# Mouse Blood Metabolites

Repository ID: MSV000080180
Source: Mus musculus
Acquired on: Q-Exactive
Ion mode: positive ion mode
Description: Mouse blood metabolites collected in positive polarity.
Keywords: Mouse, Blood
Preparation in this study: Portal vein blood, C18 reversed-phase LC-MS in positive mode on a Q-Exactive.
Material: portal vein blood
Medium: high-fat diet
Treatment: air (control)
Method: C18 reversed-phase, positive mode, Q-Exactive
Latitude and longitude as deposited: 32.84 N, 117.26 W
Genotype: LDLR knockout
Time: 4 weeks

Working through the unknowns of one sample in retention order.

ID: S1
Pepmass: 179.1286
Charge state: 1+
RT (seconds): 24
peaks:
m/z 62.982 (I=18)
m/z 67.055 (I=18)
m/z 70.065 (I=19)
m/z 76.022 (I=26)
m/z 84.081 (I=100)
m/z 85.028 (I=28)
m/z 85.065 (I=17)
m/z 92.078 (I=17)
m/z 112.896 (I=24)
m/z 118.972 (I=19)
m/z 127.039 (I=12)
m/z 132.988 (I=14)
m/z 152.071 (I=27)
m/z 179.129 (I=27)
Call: Ion formula probably C9H15N4+. This spectrum alone may not be enough to confirm it.

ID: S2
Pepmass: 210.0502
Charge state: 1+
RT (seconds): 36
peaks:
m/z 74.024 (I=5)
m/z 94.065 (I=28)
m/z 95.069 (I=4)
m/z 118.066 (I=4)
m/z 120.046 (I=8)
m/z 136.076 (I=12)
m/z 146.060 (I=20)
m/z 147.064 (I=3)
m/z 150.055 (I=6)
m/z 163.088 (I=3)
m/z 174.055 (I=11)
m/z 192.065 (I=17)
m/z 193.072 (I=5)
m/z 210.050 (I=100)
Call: By mass alone: 74.024 C2H4NO2+.

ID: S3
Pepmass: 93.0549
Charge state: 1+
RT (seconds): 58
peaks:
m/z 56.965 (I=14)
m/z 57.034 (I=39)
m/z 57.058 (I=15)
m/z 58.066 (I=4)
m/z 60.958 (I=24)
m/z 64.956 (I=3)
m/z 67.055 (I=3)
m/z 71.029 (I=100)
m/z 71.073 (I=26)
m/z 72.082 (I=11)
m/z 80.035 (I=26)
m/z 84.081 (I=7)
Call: The ion is C3H9O3+. Some main peaks are unassigned, so the spectrum may be mixed.

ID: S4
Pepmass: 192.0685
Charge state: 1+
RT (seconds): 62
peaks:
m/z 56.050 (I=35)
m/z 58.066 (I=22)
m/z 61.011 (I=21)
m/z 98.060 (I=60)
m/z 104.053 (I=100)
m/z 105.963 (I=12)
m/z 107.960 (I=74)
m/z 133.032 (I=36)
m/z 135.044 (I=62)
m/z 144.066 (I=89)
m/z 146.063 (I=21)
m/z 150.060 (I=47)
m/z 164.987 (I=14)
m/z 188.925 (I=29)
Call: Likely N-acetyl-dl-methionine, CSCCC(NC(C)=O)C(=O)O (C7H13NO3S, [M+H]+). Class: Carboxylic acids and derivatives. Estimated probability 0.75.
Fragment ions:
- 146.063 = C6H12NOS+ (CH2O2 lost)
- 144.066 = C6H10NO3+ (CH4S lost)
- 133.032 = C5H9O2S+ from *C(CCSC)C(=O)O
- 104.053 = C4H10NS+ (C3H4O3 lost)
- 98.060 = C5H8NO+ (C2H6O2S lost)
- 61.011 = C2H5S+
- 58.066 = C3H8N+
- 56.050 = C3H6N+
Chance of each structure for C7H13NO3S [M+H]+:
- N-acetyl-dl-methionine, CSCCC(NC(C)=O)C(=O)O: 0.75
- other: 0.25

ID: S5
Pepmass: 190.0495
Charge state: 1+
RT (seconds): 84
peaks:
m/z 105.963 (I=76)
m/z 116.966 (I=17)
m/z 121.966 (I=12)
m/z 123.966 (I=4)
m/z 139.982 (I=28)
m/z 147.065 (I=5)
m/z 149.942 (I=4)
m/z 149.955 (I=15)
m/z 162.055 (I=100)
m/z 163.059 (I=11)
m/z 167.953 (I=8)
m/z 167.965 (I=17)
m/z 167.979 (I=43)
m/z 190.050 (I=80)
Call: Ion formula probably C10H8NO3+. This spectrum alone may not be enough to confirm it. Some main peaks are unassigned, so the spectrum may be mixed.

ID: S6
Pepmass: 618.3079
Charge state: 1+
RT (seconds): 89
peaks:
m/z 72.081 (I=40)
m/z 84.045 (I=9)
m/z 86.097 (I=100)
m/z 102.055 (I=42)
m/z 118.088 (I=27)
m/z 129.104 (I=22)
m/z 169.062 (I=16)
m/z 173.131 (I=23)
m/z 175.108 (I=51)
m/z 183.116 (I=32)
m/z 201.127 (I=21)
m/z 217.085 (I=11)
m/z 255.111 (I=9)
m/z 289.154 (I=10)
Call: Ion formula probably C25H44N7O11+. Estimated probability 0.73.
Fragment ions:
- 289.154 = C16H21N2O3+
- 201.127 = C14H17O+
- 183.116 = C14H15+
- 175.108 = C7H15N2O3+
- 173.131 = C13H17+
- 102.055 = C4H8NO2+
- 86.097 = C5H12N+
- 84.045 = C4H6NO+
- 72.081 = C4H10N+

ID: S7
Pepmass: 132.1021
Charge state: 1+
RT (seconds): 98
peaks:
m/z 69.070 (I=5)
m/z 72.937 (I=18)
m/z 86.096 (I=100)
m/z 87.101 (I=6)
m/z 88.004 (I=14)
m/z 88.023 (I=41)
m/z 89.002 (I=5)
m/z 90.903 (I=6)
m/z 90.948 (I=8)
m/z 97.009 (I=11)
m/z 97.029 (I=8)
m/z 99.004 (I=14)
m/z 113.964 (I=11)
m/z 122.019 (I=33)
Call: [M+H]+ of C6H13NO2; a weak lead is Leucine, CC(C)CC(N)C(=O)O or something close to it. Some main peaks are unassigned, so the spectrum may be mixed.

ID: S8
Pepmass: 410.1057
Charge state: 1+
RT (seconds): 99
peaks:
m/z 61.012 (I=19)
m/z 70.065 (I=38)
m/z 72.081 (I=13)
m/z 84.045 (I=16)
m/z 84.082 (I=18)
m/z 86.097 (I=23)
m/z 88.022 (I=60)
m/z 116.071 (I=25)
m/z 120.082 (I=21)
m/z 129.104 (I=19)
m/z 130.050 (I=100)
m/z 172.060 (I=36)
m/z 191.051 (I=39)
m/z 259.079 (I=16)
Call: Likely formula C14H23N3O7S2 ([M+H]+, ion C14H24N3O7S2+). Estimated probability 0.82.
Fragment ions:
- 191.051 = C11H11OS+
- 172.060 = C7H10NO4+
- 130.050 = C5H8NO3+
- 116.071 = C5H10NO2+
- 88.022 = C3H6NS+
- 86.097 = C5H12N+
- 84.082 = C5H10N+
- 84.045 = C4H6NO+
- 72.081 = C4H10N+
- 70.065 = C4H8N+
- 61.012 = C2H5S+
Chance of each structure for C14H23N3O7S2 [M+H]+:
- CSCSCC(NC(=O)CCC(NC(C)=O)C(=O)O)C(=O)NCC(=O)O (in silico): 0.13
- CSCSCC(NC(=O)C(CCC(=O)O)NC(C)=O)C(=O)NCC(=O)O: 0.08
- CSSCCC(NC(=O)CCC(NC(C)=O)C(=O)O)C(=O)NCC(=O)O (in silico): 0.03
- other: 0.76

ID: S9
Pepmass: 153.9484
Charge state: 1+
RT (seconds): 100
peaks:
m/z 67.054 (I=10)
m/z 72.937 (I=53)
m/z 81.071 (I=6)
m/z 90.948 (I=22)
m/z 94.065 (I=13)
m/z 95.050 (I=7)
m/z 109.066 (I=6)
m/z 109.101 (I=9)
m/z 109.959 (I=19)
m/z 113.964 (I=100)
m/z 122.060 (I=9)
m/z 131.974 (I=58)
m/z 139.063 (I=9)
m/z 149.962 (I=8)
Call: Likely inorganic or metal-containing ion. Estimated probability 0.80.

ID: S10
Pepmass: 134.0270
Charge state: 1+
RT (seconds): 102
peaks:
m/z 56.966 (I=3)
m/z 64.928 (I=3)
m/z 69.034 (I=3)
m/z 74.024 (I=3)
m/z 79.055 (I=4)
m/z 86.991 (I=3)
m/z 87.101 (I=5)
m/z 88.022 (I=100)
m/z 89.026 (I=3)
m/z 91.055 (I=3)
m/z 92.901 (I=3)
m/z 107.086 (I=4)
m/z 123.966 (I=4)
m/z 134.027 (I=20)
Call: Ion formula probably C4H8NO2S+. May be an in-source fragment. Estimated probability 0.87.
Fragment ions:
- 134.027 = C4H8NO2S+ (precursor)
- 88.022 = C3H6NS+ (CH2O2 lost)

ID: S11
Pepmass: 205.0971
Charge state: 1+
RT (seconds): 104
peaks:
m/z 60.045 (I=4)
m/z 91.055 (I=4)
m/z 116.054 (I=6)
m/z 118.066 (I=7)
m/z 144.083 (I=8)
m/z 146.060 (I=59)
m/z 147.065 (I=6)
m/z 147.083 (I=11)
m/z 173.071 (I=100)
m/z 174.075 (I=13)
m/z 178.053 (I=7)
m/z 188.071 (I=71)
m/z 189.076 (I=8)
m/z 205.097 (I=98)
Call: Likely formula C11H12N2O2 ([M+H]+, ion C11H13N2O2+). Estimated probability 0.89.
Fragment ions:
- 205.097 = C11H13N2O2+ (precursor)
- 188.071 = C11H10NO2+ (NH3 lost)
- 173.071 = C10H9N2O+ (CH4O lost)
- 146.060 = C9H8NO+ (C2H5NO lost)
- 118.066 = C8H8N+ (C3H5NO2 lost)
- 60.045 = C2H6NO+

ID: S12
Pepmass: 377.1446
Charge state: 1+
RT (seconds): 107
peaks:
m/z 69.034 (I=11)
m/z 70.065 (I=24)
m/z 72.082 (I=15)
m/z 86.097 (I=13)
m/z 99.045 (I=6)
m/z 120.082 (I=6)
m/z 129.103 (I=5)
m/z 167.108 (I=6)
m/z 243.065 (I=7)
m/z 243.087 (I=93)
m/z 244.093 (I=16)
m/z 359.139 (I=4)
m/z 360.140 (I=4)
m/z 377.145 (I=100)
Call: [M+H]+ of C17H20N4O6; best candidate, uncertain: Riboflavin, Cc1cc2nc3c(=O)[nH]c(=O)nc-3n(CC(O)C(O)C(O)CO)c2cc1C. Class: Pteridines and derivatives. Estimated probability 0.68.
Fragment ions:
- 377.145 = C17H21N4O6+ (precursor)
- 167.108 = C10H15O2+
- 129.103 = C6H13N2O+
- 120.082 = C8H10N+
- 99.045 = C5H7O2+
- 86.097 = C5H12N+
- 72.082 = C4H10N+
- 70.065 = C4H8N+
- 69.034 = C4H5O+
Chance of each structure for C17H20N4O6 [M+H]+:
- Riboflavin, Cc1cc2nc3c(=O)[nH]c(=O)nc-3n(CC(O)C(O)C(O)CO)c2cc1C: 0.68
- Cc1cc2nc(-c3nnco3)c(=O)n(CC(O)C(O)C(O)CO)c2cc1C: 0.08
- Cc1cccc2c1nc1c(=O)n(C)c(=O)nc-1n2CC(O)C(O)C(O)CO: 0.07
- Cc1cc2nc3[nH]c(=O)n(CC(O)C(O)C(O)CO)c(=O)c3nc2cc1C: 0.06
- other: 0.11

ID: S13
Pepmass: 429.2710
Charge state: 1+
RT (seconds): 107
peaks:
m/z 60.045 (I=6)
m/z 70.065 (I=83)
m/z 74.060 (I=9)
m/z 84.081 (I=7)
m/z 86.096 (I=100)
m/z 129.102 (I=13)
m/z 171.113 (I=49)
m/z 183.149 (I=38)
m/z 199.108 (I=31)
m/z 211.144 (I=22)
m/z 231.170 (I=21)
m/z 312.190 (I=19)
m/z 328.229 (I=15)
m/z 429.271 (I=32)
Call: Likely formula C20H36N4O6 ([M+H]+, ion C20H37N4O6+). Estimated probability 0.89.
Fragment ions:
- 429.271 = C20H37N4O6+ (precursor)
- 312.190 = C15H26N3O4+
- 231.170 = C11H23N2O3+
- 211.144 = C11H19N2O2+
- 199.108 = C9H15N2O3+
- 183.149 = C10H19N2O+
- 171.113 = C8H15N2O2+
- 129.102 = C6H13N2O+
- 86.096 = C5H12N+
- 84.081 = C5H10N+
- 74.060 = C3H8NO+
- 70.065 = C4H8N+
- 60.045 = C2H6NO+
Chance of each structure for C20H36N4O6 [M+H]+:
- CC(C)CC(NC(=O)C1CCCN1C(=O)C(N)C(C)O)C(=O)NC(C(=O)O)C(C)C (in silico): 0.08
- CCC(C)C(NC(=O)C1CCCN1C(=O)C(N)C(C)O)C(=O)NC(C(=O)O)C(C)C (in silico): 0.03
- other: 0.89

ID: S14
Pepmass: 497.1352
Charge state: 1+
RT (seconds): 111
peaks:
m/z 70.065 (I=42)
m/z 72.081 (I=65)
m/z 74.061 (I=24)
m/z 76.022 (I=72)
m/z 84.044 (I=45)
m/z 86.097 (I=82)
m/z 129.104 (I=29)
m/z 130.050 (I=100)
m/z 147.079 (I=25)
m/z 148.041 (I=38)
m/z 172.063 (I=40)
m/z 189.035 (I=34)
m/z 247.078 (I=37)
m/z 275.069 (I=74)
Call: Likely formula C20H24N4O9S ([M+H]+, ion C20H25N4O9S+). Estimated probability 0.81.
Fragment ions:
- 130.050 = C5H8NO3+
- 86.097 = C5H12N+
- 84.044 = C4H6NO+
- 76.022 = C2H6NS+
- 74.061 = C3H8NO+
- 72.081 = C4H10N+
- 70.065 = C4H8N+
Chance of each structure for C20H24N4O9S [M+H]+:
- CC(=O)NC(CCC(=O)NC(CSC(=O)c1ccccc1NC=O)C(=O)NCC(=O)O)C(=O)O (in silico): 0.17
- other: 0.83

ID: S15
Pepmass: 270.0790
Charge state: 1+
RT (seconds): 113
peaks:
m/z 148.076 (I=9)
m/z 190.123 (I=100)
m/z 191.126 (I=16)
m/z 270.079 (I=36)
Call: Neutral losses: SO3 to 190.123. Tentative formulas, best first: C12H16NO4S+ 0.52. If right, neutral C12H15NO4S, [M+H]+. Under C12H16NO4S+: main product ions: 190.123 C12H16NO+, 148.076 C9H10NO+.

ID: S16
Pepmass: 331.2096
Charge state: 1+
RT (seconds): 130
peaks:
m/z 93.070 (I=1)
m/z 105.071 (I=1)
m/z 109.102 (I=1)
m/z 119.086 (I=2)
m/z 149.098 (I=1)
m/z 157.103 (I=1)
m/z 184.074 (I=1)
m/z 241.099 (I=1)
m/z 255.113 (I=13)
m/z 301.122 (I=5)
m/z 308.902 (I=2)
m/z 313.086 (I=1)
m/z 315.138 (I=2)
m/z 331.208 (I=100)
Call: The ion is C15H32NaO6+. Another ion of the same compound would help confirm this.

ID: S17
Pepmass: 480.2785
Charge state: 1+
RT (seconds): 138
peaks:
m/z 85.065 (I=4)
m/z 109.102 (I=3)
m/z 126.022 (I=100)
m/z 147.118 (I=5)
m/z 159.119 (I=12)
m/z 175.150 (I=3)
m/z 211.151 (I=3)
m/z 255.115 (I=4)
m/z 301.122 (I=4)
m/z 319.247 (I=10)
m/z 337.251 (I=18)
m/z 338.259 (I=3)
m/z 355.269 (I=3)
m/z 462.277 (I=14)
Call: [M+H-2H2O]+ of C26H45NO7S; a weak lead is taurohyocholic acid, CC(CCC(=O)NCCS(=O)(=O)O)C1CCC2C3C(O)C(O)C4CC(O)CCC4(C)C3CCC12C or something close to it. Class: Steroids and steroid derivatives. Estimated probability 0.58.
Fragment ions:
- 337.251 = C24H33O+
- 255.115 = C20H15+
- 159.119 = C9H19S+
- 126.022 = C2H8NO3S+
- 85.065 = C5H9O+
Chance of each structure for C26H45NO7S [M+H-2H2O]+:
- taurohyocholic acid, CC(CCC(=O)NCCS(=O)(=O)O)C1CCC2C3C(O)C(O)C4CC(O)CCC4(C)C3CCC12C: 0.22
- Taurocholic acid, CC(CCC(=O)NCCS(=O)(=O)O)C1CCC2C3C(O)CC4CC(O)CCC4(C)C3CC(O)C12C: 0.03
- other: 0.75

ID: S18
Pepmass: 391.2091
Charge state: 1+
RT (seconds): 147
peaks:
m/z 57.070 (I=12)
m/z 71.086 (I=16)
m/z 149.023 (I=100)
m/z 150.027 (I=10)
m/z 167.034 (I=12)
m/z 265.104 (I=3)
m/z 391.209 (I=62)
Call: Likely formula C20H32O6 ([M+Na]+, ion C20H32NaO6+). Another ion of the same compound would help confirm this. Estimated probability 0.82.
Fragment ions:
- 391.209 = C20H32NaO6+ (precursor)
- 167.034 = C8H7O4+
- 149.023 = C8H5O3+
- 71.086 = C5H11+
- 57.070 = C4H9+

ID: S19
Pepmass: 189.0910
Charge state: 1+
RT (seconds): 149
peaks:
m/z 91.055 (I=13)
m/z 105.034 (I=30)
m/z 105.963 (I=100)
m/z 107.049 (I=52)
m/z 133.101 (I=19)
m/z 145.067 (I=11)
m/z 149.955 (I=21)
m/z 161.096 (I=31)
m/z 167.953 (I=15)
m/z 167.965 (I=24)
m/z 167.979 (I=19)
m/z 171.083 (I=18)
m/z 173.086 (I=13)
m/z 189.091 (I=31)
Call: The ion is C12H13O2+. Some main peaks are unassigned, so the spectrum may be mixed.

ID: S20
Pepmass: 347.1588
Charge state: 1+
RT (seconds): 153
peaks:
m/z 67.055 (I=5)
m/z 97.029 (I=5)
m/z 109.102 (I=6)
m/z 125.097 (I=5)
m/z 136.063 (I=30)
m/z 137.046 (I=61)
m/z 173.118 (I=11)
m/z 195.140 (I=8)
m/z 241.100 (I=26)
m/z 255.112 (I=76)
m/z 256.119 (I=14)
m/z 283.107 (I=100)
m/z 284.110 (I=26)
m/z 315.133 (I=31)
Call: Ion formula probably C18H23N2O5+. Estimated probability 0.67.
Fragment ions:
- 315.133 = C17H19N2O4+ (CH4O lost)
- 283.107 = C16H15N2O3+ (C2H8O2 lost)
- 256.119 = C12H18NO5+ (C6H5N lost)
- 255.112 = C15H15N2O2+ (C3H8O3 lost)
- 173.118 = C9H17O3+
- 137.046 = C4H9O5+
- 125.097 = C8H13O+
- 109.102 = C8H13+
- 97.029 = C5H5O2+
- 67.055 = C5H7+

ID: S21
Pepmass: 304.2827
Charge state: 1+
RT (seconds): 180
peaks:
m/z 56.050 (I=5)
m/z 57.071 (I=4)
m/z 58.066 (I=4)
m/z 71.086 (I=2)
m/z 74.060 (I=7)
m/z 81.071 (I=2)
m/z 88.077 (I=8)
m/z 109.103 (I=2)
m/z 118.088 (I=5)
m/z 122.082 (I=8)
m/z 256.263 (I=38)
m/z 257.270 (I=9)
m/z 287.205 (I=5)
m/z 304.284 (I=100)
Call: [M+H]+ of C17H37NO3; a weak lead is N,N-bis(2-hydroxyethyl)tridecan-1-amine oxide, CCCCCCCCCCCCC[N+]([O-])(CCO)CCO or something close to it. Class: Organonitrogen compounds. Estimated probability 0.63.
Fragment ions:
- 304.284 = C17H38NO3+ (precursor)
- 256.263 = C16H34NO+ (CH4O2 lost)
- 122.082 = C4H12NO3+
- 118.088 = C5H12NO2+
- 88.077 = C4H10NO+
- 81.071 = C6H9+
- 74.060 = C3H8NO+
- 71.086 = C5H11+
- 58.066 = C3H8N+
- 57.071 = C4H9+
- 56.050 = C3H6N+
Chance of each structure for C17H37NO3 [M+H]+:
- N,N-bis(2-hydroxyethyl)tridecan-1-amine oxide, CCCCCCCCCCCCC[N+]([O-])(CCO)CCO: 0.63
- other: 0.37

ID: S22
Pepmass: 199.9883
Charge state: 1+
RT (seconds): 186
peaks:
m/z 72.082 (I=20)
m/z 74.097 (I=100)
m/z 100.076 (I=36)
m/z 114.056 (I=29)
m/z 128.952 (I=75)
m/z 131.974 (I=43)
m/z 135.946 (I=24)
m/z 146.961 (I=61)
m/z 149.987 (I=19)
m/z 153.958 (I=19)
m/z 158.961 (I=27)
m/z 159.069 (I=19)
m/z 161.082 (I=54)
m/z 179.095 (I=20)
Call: Likely inorganic or metal-containing ion. A better scan would help confirm this. Estimated probability 0.78.

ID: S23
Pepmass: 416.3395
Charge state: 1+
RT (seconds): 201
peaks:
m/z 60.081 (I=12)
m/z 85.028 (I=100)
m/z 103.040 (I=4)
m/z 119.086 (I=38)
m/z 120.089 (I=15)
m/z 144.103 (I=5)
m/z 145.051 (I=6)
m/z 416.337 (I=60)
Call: A weak lead: CAR 16:0;O, C23H45NO5, [M+H]+. Estimated probability 0.65.
Fragment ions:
- 416.337 = C23H46NO5+ (precursor)
- 144.103 = C7H14NO2+
- 119.086 = C9H11+
- 103.040 = C4H7O3+
- 85.028 = C4H5O2+
- 60.081 = C3H10N+

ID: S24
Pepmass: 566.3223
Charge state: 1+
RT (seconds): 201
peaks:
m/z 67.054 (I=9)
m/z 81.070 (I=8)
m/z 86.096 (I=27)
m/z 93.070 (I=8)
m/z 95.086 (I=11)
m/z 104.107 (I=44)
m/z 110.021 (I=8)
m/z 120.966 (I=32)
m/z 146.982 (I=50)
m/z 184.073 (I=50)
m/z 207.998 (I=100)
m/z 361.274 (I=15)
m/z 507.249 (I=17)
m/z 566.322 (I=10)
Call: Likely formula C28H50NO7P ([M+Na]+, ion C28H50NNaO7P+). Class: Glycerophospholipids. Estimated probability 0.89.
Fragment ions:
- 566.322 = C28H50NNaO7P+ (precursor)
- 507.249 = C25H41NaO7P+ (C3H9N lost)
- 207.998 = C3H8NNaO6P+
- 146.982 = C2H5NaO4P+
- 110.021 = C3H5NNaO2+
- 104.107 = C5H14NO+
- 95.086 = C7H11+
- 93.070 = C7H9+
- 86.096 = C5H12N+
- 81.070 = C6H9+
- 67.054 = C5H7+

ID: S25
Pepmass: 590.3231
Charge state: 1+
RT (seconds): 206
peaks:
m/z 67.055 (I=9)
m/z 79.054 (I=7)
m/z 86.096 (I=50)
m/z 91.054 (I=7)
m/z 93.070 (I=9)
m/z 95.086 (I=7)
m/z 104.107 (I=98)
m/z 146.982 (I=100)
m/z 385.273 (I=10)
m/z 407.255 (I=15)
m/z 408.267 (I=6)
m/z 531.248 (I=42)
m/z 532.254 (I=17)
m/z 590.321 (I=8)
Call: A weak lead: LPC 22:6, C30H50NO7P, [M+Na]+. Estimated probability 0.69.
Fragment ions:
- 590.321 = C30H50NNaO7P+ (precursor)
- 531.248 = C27H41NaO7P+ (C3H9N lost)
- 146.982 = C2H5NaO4P+
- 104.107 = C5H14NO+
- 95.086 = C7H11+
- 93.070 = C7H9+
- 91.054 = C7H7+
- 86.096 = C5H12N+
- 79.054 = C6H7+
- 67.055 = C5H7+

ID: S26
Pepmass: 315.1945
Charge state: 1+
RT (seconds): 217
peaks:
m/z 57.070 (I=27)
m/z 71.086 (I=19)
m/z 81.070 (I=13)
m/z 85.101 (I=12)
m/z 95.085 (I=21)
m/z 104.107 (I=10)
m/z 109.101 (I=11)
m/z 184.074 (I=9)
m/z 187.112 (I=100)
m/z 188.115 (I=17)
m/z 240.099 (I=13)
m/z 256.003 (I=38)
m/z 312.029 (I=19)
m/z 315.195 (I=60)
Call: [M+H]+ of C20H26O3; best candidate, uncertain: CC(C)c1ccc2c(c1)C(=O)CC1C(C)(C(=O)O)CCCC21C. Class: Prenol lipids. Estimated probability 0.52.
Fragment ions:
- 315.195 = C20H27O3+ (precursor)
- 187.112 = C13H15O+
- 109.101 = C8H13+
- 95.085 = C7H11+
- 85.101 = C6H13+
- 81.070 = C6H9+
- 71.086 = C5H11+
- 57.070 = C4H9+
Chance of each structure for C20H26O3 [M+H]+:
- CC(C)c1ccc2c(c1)C(=O)CC1C(C)(C(=O)O)CCCC21C: 0.52
- CC(C)c1ccc2c(c1)C(=O)CC1C(C)(OC=O)CCCC21C: 0.08
- CC(C)c1ccc2c(c1)C(=O)CC1(C)C(C(=O)O)CCCC21C: 0.05
- other: 0.35

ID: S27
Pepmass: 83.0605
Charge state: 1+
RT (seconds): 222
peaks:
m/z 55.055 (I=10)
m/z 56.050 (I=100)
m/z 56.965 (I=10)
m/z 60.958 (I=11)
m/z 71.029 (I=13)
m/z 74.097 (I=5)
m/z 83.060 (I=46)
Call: [M+H]+ of C4H6N2; best candidate, uncertain: Fomepizole, Cc1cn[nH]c1. Class: Azoles. Estimated probability 0.51.
Fragment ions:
- 83.060 = C4H7N2+ (precursor)
- 56.050 = C3H6N+ (HCN lost)
Chance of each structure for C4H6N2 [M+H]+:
- Fomepizole, Cc1cn[nH]c1: 0.51
- 4-methylimidazole, Cc1cnc[nH]1: 0.07
- other: 0.42

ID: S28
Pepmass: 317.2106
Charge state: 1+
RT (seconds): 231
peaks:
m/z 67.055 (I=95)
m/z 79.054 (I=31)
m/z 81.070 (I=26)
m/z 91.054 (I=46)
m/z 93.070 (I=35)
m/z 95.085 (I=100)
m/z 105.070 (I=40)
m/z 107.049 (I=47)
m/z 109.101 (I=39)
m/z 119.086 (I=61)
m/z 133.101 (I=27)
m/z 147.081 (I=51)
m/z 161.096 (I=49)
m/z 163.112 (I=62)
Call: Likely the lipid FA 20:6;O (C20H28O3, [M+H]+). Estimated probability 0.76.
Fragment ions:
- 163.112 = C11H15O+
- 161.096 = C11H13O+
- 147.081 = C10H11O+
- 133.101 = C10H13+
- 119.086 = C9H11+
- 109.101 = C8H13+
- 107.049 = C7H7O+
- 105.070 = C8H9+
- 95.085 = C7H11+
- 93.070 = C7H9+
- 91.054 = C7H7+
- 81.070 = C6H9+
- 79.054 = C6H7+
- 67.055 = C5H7+

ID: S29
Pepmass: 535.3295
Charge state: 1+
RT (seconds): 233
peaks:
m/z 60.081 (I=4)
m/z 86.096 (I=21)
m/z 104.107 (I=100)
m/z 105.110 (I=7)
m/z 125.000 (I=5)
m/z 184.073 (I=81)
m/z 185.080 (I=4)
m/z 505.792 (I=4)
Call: By mass alone: 104.107 C5H14NO+, 86.096 C5H12N+.
